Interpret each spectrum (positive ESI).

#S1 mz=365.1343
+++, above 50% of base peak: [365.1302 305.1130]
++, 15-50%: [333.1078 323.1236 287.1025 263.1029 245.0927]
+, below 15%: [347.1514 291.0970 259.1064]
Losses from the precursor: CH4O to 333.1078, C2H2O to 323.1236, C2H4O2 to 305.1130. Formula candidates: C17H21N2O7+ 0.63. If right, neutral C17H20N2O7, [M+H]+. Assuming C17H21N2O7+: fragments: 333.1078 C16H17N2O6+, 323.1236 C15H19N2O6+, 305.1130 C15H17N2O5+, 291.0970 C14H15N2O5+, 287.1025 C15H15N2O4+, 263.1029 C13H15N2O4+, 245.0927 C13H13N2O3+. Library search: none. Observed at 268 s.

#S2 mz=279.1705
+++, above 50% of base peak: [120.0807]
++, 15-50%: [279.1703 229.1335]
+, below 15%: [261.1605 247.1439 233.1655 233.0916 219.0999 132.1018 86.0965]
[M+H]+ of C15H22N2O3; a weak lead is H-Phe-Leu-OH, CC(C)CC(NC(=O)C(N)Cc1ccccc1)C(=O)O or something close to it. Likely class: Carboxylic acids and derivatives. Estimated probability 0.52. Observed at 266 s.
Peaks: 279.1703: C15H23N2O3+ (precursor) | 247.1439: C14H19N2O2+ | 229.1335: C14H17N2O+ | 120.0807: C8H10N+

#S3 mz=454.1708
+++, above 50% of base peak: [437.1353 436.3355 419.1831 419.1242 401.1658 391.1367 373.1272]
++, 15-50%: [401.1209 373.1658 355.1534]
Best ion formula, uncertain: C21H28NO10+. Another ion of the same compound would help confirm this. Observed at 267 s.

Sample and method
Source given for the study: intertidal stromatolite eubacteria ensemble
Instrument: Q Exactive
Study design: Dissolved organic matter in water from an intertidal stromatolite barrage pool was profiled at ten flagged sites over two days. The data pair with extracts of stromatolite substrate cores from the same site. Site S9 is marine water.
Material: pool water (dissolved organic matter)
Setting: stromatolite barrage pool
Site: S5
Method: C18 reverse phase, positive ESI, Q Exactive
Extract: methanol (100%)
Study: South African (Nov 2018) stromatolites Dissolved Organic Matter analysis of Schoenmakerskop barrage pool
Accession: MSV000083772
